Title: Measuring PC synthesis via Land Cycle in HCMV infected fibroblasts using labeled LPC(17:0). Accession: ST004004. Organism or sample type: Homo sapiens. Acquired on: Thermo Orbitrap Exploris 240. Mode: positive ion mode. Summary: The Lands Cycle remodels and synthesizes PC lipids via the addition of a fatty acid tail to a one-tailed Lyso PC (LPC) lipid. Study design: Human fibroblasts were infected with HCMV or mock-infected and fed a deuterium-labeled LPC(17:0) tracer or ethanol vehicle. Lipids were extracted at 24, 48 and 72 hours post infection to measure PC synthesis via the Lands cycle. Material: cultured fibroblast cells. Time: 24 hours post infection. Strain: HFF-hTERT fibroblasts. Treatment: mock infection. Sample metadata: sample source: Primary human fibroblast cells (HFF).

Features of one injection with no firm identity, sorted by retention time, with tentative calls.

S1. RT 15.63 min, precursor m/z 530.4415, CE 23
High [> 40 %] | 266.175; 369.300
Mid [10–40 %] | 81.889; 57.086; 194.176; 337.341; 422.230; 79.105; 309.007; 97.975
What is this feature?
Best ion formula, uncertain: C30H60NO6+. Much of the strong signal is not assigned to this ion.

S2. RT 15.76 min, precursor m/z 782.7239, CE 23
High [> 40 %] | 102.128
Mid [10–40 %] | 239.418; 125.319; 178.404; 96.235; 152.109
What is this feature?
Composition C48H96NO6+; not identified further. A better scan would help confirm this. Much of the strong signal is not assigned to this ion.

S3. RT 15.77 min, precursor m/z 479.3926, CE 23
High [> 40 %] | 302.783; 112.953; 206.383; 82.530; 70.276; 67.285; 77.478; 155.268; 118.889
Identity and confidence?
Best ion formula, uncertain: C29H52NO4+. The selected precursor is its M+1 isotope peak. The spectrum may be mixed.

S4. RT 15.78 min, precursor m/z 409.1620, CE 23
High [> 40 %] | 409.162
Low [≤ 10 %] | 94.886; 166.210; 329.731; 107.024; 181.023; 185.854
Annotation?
Best ion formula, uncertain: C22H26NaO6+. Another ion of the same compound would help confirm this.

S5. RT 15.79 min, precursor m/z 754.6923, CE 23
High [> 40 %] | 102.128
Mid [10–40 %] | 172.041; 733.004; 102.046 [C8H6+•]; 205.262; 386.896; 407.673; 429.146; 114.140; 430.307
Which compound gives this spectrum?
Best ion formula, uncertain: C46H92NO6+.

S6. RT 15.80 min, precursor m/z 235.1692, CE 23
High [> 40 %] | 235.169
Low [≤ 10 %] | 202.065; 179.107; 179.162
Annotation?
Composition C15H23O2+; not identified further. A better scan would help confirm this.

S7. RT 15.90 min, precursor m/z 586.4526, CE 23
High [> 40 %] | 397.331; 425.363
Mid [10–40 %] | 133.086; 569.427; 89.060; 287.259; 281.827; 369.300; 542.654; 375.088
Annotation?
Best ion formula, uncertain: C29H64NO10+. Much of the strong signal is not assigned to this ion. The spectrum may be mixed.

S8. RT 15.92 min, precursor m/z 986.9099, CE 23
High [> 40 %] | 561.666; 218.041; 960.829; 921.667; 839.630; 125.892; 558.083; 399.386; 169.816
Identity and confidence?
Best ion formula, uncertain: C63H120NO6+. A better scan would help confirm this. Much of the strong signal is not assigned to this ion.

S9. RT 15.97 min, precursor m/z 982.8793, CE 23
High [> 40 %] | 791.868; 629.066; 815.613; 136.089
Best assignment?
Best ion formula, uncertain: C63H116NO6+. A better scan would help confirm this. Much of the strong signal is not assigned to this ion.

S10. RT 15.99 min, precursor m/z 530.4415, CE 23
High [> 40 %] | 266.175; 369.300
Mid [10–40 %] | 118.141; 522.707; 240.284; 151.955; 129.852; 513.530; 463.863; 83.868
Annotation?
Best ion formula, uncertain: C30H60NO6+. Much of the strong signal is not assigned to this ion.

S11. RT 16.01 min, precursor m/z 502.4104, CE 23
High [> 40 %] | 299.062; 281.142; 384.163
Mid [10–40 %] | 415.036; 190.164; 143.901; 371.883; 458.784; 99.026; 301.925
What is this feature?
Likely siloxane background ion. A better scan would help confirm this. The spectrum may be mixed.

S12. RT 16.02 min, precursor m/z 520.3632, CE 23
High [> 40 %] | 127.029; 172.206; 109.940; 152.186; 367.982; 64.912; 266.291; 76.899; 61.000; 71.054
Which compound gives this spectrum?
Best ion formula, uncertain: C30H50NO6+. Another ion of the same compound would help confirm this. Much of the strong signal is not assigned to this ion.

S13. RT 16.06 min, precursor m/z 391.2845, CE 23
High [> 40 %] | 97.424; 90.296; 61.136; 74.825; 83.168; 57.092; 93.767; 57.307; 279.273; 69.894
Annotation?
Best ion formula, uncertain: C24H39O4+. Much of the strong signal is not assigned to this ion.

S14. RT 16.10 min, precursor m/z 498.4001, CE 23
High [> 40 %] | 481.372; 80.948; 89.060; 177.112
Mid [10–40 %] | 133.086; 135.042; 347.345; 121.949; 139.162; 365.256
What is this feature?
Best ion formula, uncertain: C25H56NO8+. The call may need more than this one scan.

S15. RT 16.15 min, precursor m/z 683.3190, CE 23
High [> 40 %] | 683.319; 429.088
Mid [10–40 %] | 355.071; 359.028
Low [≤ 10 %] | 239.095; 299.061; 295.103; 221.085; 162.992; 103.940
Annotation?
Likely siloxane background ion.

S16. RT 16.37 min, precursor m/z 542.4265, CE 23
High [> 40 %] | 133.086 [C6H13O3+]; 525.401; 89.060 [C4H9O2+]; 177.113 [C8H17O4+]; 371.227 [C16H35O9+ (loss of C11H25N)]
Mid [10–40 %] | 70.921; 96.125; 94.105; 59.976
Best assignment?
[M+NH4]+ of C27H56O9; a weak lead is CCCCCCCCCCCOCCOCCOCCOCCOCCOCCOCCOCCO or something close to it.
Ranked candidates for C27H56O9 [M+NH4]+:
- CCCCCCCCCCCOCCOCCOCCOCCOCCOCCOCCOCCO: 0.48
- other: 0.52

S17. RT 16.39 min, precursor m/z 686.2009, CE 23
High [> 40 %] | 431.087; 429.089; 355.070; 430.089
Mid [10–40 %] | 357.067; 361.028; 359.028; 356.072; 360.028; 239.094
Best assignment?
No annotation.

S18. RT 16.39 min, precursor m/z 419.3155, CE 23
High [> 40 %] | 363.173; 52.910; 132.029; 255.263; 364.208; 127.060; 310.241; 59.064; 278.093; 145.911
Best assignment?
Best ion formula, uncertain: C26H43O4+. A better scan would help confirm this. Much of the strong signal is not assigned to this ion.

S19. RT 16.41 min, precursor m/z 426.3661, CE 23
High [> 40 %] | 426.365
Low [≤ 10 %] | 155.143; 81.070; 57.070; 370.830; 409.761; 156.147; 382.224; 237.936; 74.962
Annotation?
Composition C26H49O4+; not identified further. The selected precursor is its M+1 isotope peak.

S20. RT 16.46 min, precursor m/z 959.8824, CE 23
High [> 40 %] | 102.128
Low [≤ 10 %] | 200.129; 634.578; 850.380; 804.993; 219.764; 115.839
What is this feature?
Best ion formula, uncertain: C61H116NO6+. The selected precursor is its M+1 isotope peak.

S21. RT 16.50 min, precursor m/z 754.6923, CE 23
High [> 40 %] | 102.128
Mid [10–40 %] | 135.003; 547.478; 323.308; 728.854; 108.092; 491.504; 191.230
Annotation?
Best ion formula, uncertain: C46H92NO6+.

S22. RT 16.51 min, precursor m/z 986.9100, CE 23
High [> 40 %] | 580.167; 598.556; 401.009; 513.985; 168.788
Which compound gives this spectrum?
Best ion formula, uncertain: C63H120NO6+. Much of the strong signal is not assigned to this ion.

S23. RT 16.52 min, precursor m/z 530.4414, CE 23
High [> 40 %] | 266.175 [C15H24NO3+]; 369.300 [C22H41O4+ (loss of C8H19NO2)]
Mid [10–40 %] | 199.811; 210.030; 406.992; 215.867; 313.284; 273.814
Best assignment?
Best ion formula, uncertain: C30H60NO6+.

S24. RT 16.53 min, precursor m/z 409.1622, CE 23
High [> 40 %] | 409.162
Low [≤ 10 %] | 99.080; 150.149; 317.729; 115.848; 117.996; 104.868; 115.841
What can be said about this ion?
Best ion formula, uncertain: C22H26NaO6+. Another ion of the same compound would help confirm this.

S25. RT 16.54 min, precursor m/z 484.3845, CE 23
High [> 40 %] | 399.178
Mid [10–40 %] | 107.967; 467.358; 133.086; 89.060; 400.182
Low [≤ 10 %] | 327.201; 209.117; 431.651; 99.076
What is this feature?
Ion C24H54NO8+, likely [M+NH4]+ of C24H50O8; structure open. The spectrum may be mixed.

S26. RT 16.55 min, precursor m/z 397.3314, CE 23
High [> 40 %] | 397.331 [precursor]
Mid [10–40 %] | 127.112 [C8H15O+]; 155.143 [C10H19O+]
Low [≤ 10 %] | 81.070 [C6H9+]; 57.070 [C4H9+]; 95.085 [C7H11+]; 99.080 [C6H11O+]; 109.101 [C8H13+]; 71.085 [C5H11+]; 85.101 [C6H13+]
Identity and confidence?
Composition C24H45O4+; not identified further. Class: Fatty Acyls.
Ranked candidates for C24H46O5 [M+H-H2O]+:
- [2-(hydroxymethyl)-2-(octanoyloxymethyl)butyl] decanoate, CCCCCCCCCC(=O)OCC(CC)(CO)COC(=O)CCCCCCC: 0.18
- other: 0.82

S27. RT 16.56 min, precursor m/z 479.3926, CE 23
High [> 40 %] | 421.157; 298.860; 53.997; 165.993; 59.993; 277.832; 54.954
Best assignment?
Best ion formula, uncertain: C29H52NO4+. The selected precursor is its M+1 isotope peak.

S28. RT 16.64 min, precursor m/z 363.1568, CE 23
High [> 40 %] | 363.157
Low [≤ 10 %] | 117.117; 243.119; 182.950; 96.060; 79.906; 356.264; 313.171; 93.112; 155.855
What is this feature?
Best ion formula, uncertain: C21H24NaO4+. Another ion of the same compound would help confirm this.

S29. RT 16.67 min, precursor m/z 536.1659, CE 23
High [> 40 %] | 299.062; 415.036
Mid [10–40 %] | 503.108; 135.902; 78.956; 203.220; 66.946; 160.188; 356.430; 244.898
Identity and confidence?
Likely siloxane background ion. A better scan would help confirm this.

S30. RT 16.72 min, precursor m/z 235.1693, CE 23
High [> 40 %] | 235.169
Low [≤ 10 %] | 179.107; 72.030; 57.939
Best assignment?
Best ion formula, uncertain: C15H23O2+.

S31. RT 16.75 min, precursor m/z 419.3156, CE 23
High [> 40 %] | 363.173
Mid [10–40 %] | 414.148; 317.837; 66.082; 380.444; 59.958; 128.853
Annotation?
Best ion formula, uncertain: C26H43O4+. A better scan would help confirm this. Much of the strong signal is not assigned to this ion. The spectrum may be mixed.

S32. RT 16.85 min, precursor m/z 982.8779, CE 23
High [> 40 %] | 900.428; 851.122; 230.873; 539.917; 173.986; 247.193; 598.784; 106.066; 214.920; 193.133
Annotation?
Best ion formula, uncertain: C63H116NO6+. A better scan would help confirm this. Much of the strong signal is not assigned to this ion.

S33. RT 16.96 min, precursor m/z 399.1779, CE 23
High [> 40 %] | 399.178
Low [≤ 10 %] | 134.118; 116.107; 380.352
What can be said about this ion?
Best ion formula, uncertain: C21H28NaO6+. Another ion of the same compound would help confirm this.

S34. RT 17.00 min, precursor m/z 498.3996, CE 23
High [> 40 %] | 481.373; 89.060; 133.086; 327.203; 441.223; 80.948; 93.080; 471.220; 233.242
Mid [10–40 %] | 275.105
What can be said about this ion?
Best ion formula, uncertain: C25H56NO8+. The call may need more than this one scan.
